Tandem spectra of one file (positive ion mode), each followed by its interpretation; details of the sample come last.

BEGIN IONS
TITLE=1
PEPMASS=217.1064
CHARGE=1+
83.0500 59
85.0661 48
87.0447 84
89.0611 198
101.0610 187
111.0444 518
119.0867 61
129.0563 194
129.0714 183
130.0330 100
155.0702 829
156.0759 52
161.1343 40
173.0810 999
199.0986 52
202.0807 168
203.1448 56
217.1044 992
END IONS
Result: Ranked ion formulas (unconfirmed): C10H17O5+, score 0.65. Top candidate: [M+H]+ of C10H16O5. If C10H17O5+: fragment formulas: 173.0810 C8H13O4+, 155.0702 C8H11O3+, 119.0867 C9H11+, 111.0444 C6H7O2+, 87.0447 C4H7O2+, 83.0500 C5H7O+. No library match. Retention time: 0.4 min.

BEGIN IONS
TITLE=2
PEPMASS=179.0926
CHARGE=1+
95.0499 70 C6H7O+ (C2H4N4 lost)
95.0608 238 C5H7N2+ (C3H4N2O lost)
95.0868 43
105.0338 155
107.0870 35
111.0458 36
119.0508 36
121.0663 42
121.1026 38
123.0456 49
125.0612 41
135.0822 50
137.0822 999 C6H9N4+ (C2H2O lost)
138.0861 58
147.0440 95
161.0617 37
163.0777 39
179.0947 108 C8H11N4O+ precursor
END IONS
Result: C8H11N4O+; most likely C8H10N4O as [M+H]+. No structure assigned. This scan alone may not settle the call. Retention time: 0.3 min.

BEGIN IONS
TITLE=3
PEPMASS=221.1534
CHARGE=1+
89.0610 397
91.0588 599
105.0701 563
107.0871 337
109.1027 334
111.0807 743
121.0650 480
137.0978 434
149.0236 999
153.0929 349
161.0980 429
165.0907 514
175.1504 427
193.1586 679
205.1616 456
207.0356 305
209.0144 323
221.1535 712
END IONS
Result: Ion formula probably C14H21O2+. Retention time: 0.4 min.

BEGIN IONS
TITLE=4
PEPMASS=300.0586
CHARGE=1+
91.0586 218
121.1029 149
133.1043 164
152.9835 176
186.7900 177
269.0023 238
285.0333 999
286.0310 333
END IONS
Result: Likely siloxane background ion. This scan alone may not settle the call. Retention time: 0.3 min.

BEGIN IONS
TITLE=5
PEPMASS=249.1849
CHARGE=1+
93.0712 39
95.0505 40
95.0867 58 C7H11+
109.1025 51
118.0787 41
120.0582 66
123.0453 44 C7H7O2+
123.1182 43
133.1025 51
137.0972 36
150.0696 206
152.0484 168
160.1260 55
161.0961 999 C11H13O+ (C5H12O lost)
162.1008 85
176.1215 64
199.0806 37
249.1882 76 C16H25O2+ precursor
END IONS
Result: Ion formula probably C16H25O2+. The call may need more than this one scan. Retention time: 0.3 min.

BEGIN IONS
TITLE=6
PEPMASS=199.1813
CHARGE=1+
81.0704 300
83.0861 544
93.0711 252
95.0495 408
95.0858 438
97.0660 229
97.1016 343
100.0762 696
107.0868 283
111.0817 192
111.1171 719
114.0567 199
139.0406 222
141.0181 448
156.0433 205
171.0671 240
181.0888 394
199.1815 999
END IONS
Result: Ion formula probably C11H23N2O+. This ion alone may not settle the call. Retention time: 0.3 min.

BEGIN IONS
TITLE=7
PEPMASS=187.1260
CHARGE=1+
81.0709 102 C6H9+
83.0504 39
83.0860 228 C6H11+
88.0221 999 C3H6NS+ (C6H13N lost)
89.0261 45
95.0869 120
99.0448 50
101.0608 46
109.0662 40
109.1026 99
111.0455 112
119.0865 60
127.0400 39
131.0862 34
141.0925 38
149.0459 36
167.0573 141
187.1261 645 C9H19N2S+ precursor
END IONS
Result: C9H19N2S+; most likely C9H18N2S as [M+H]+. No structure assigned. This scan alone may not settle the call. Retention time: 0.4 min.
Ranked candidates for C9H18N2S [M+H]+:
- 3-cyclohexyl-1,1-dimethylthiourea, CN(C)C(=S)NC1CCCCC1 (0.23)
- other (0.77)

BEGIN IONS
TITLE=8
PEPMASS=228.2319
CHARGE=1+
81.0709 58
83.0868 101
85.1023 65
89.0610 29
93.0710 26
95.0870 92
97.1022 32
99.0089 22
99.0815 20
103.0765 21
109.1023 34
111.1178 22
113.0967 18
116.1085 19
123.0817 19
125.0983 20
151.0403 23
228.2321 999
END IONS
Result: Ion formula probably C14H30NO+. Retention time: 0.3 min.

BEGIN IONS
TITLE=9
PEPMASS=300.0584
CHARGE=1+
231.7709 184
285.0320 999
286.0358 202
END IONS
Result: Likely siloxane background ion. This scan alone may not settle the call. Retention time: 0.4 min.

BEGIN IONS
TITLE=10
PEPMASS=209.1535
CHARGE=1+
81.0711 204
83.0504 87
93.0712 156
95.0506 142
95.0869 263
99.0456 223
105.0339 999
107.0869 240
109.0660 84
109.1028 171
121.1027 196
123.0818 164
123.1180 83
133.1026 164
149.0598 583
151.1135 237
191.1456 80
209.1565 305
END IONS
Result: The ion is C13H21O2+. This scan alone may not settle the call. Retention time: 0.3 min.

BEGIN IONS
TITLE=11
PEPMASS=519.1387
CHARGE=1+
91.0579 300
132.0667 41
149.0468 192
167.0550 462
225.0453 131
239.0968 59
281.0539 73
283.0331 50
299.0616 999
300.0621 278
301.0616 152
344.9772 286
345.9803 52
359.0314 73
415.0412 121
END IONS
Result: Likely siloxane background ion. Retention time: 0.4 min.

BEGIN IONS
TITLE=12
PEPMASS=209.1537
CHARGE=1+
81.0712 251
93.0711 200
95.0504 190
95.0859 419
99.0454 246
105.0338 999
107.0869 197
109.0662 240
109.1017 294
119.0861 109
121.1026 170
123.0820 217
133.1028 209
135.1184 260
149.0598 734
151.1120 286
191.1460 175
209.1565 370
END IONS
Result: The ion is C13H21O2+. This scan alone may not settle the call. Retention time: 0.4 min.

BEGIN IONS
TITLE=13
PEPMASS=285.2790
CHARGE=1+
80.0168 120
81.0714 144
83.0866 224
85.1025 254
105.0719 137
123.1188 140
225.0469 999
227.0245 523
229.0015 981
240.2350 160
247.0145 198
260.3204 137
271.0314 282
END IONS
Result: Ion formula probably C18H37O2+. Some main peaks are unassigned, so the spectrum may be mixed. Retention time: 0.4 min.

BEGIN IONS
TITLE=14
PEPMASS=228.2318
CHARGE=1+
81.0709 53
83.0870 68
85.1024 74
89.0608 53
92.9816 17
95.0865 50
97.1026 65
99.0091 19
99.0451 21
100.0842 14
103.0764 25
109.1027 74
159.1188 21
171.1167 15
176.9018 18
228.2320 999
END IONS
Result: Ion formula probably C14H30NO+. Retention time: 0.4 min.

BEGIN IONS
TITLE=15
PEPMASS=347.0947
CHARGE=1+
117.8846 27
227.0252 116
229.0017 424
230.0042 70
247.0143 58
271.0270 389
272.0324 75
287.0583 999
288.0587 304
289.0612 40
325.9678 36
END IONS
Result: Ion formula probably C12H20NaO10+. This ion alone may not settle the call. Some main peaks are unassigned, so the spectrum may be mixed. Retention time: 0.4 min.

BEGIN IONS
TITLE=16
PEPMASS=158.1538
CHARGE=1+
81.0705 97 C6H9+ (C3H11NO lost)
83.0501 22 C5H7O+ (C4H13N lost)
83.0861 115 C6H11+ (C3H9NO lost)
85.0297 42
85.0661 22
89.0602 130
93.0711 23
95.0501 18
95.0860 75 C7H11+ (C2H9NO lost)
97.0662 62
97.1027 97
99.0455 45
102.0917 356 C5H12NO+ (C4H8 lost)
103.0759 81
117.0714 40
131.0505 44
139.1128 22
158.1539 999 C9H20NO+ precursor
END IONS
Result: C9H20NO+; most likely C9H19NO as [M+H]+. No structure assigned. Retention time: 0.4 min.

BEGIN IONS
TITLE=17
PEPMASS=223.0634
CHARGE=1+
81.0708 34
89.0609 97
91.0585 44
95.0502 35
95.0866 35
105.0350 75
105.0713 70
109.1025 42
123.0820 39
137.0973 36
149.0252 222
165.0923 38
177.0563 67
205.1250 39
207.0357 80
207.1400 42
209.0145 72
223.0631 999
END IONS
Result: Formula: undetermined. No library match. Retention time: 0.3 min.

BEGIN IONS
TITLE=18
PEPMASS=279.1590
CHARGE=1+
81.0708 14
87.0452 25
91.0584 18
99.0455 15
149.0234 999 C8H5O3+
150.0268 94
167.0353 15
185.2204 15
221.1197 14
267.0032 75
END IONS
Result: Tentatively Dibutyl phthalate, CCCCOC(=O)c1ccccc1C(=O)OCCCC or a related isomer (C16H22O4, [M+H]+). Likely class: Benzene and substituted derivatives. This scan alone may not settle the call. Retention time: 0.3 min.
Ranked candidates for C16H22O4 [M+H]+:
- Dibutyl phthalate, CCCCOC(=O)c1ccccc1C(=O)OCCCC (0.58)
- Diisobutyl phthalate, CC(C)COC(=O)c1ccccc1C(=O)OCC(C)C (0.10)
- other (0.32)

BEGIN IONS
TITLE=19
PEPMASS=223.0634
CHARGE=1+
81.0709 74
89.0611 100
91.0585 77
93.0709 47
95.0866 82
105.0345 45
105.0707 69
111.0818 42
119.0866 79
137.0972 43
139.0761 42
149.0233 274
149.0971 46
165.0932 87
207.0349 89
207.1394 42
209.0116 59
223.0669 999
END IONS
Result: Formula: undetermined. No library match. Retention time: 0.4 min.

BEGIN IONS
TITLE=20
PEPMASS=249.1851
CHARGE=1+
81.0709 37
95.0869 45
105.0712 57
117.0713 42
118.0792 61
118.1242 38
120.0580 55
123.0448 41 C7H7O2+
150.0692 137
152.0492 154
160.1257 60
160.9295 40
161.0961 999 C11H13O+ (C5H12O lost)
162.1015 150
163.0776 36
176.1212 60
193.1248 41
231.1402 37
END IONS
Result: Ion formula probably C16H25O2+. The call may need more than this one scan. Retention time: 0.4 min.

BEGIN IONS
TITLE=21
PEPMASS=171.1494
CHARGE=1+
81.0705 65 C6H9+ (C3H10N2O lost)
83.0504 47
83.0861 197 C6H11+ (C3H8N2O lost)
89.0715 693 C3H9N2O+ (C6H10 lost)
93.0706 61 C7H9+ (C2H10N2O lost)
95.0858 83 C7H11+ (C2H8N2O lost)
97.0653 60 C6H9O+ (C3H10N2 lost)
97.1017 79 C7H13+ (C2H6N2O lost)
107.0858 76 C8H11+ (CH8N2O lost)
109.1025 57
111.0445 85
111.0817 51 C7H11O+ (C2H8N2 lost)
113.0249 62
125.0614 41
125.0978 45
135.1185 45
153.0930 47
171.1492 999 C9H19N2O+ precursor
END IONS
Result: C9H19N2O+; most likely C9H18N2O as [M+H]+. No structure assigned. Retention time: 0.4 min.
Ranked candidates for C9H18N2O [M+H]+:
- 3-Cyclohexyl-1,1-dimethylurea, CN(C)C(=O)NC1CCCCC1 (0.24)
- 1-Cyclohexyl-3-ethylurea, CCNC(=O)NC1CCCCC1 (0.05)
- other (0.71)

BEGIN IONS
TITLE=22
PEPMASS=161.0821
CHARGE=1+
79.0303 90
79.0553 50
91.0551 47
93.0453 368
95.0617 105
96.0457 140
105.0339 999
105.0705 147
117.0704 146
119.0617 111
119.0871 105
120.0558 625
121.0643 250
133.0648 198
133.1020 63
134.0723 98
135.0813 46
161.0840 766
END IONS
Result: The ion is C8H9N4+. Retention time: 0.4 min.

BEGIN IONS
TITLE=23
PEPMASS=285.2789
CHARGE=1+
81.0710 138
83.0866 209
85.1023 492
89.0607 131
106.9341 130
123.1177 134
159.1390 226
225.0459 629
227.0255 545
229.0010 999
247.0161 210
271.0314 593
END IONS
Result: Ion formula probably C18H37O2+. Some main peaks are unassigned, so the spectrum may be mixed. Retention time: 0.3 min.

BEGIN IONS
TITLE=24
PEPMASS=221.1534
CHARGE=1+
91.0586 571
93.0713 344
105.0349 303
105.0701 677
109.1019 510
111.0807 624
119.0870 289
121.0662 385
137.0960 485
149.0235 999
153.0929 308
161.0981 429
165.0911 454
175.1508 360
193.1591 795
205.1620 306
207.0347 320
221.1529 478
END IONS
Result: Ion formula probably C14H21O2+. Retention time: 0.3 min.

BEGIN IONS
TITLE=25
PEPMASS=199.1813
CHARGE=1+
81.0705 372 C6H9+
83.0861 561 C6H11+
93.0713 281
95.0497 419 C6H7O+
95.0860 395 C7H11+
97.0653 312 C6H9O+
97.1018 385 C7H13+
99.0455 261
100.0762 888 C5H10NO+ (C6H13N lost)
111.0808 337 C7H11O+ (C4H12N2 lost)
111.1171 679 C8H15+ (C3H8N2O lost)
114.0564 279
121.1027 256
141.0182 430
156.0437 263
163.1502 249
181.0883 321
199.1817 999 C11H23N2O+ precursor
END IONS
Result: Ion formula probably C11H23N2O+. This ion alone may not settle the call. Retention time: 0.4 min.

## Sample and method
Source given for the study: environmental samples
Mass spectrometer: Q-Exactive
Preparation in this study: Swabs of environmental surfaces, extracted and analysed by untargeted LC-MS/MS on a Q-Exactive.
Material: environmental swab
Setting: human habitat
Dataset: MS Human Habitat Group 2
Tags: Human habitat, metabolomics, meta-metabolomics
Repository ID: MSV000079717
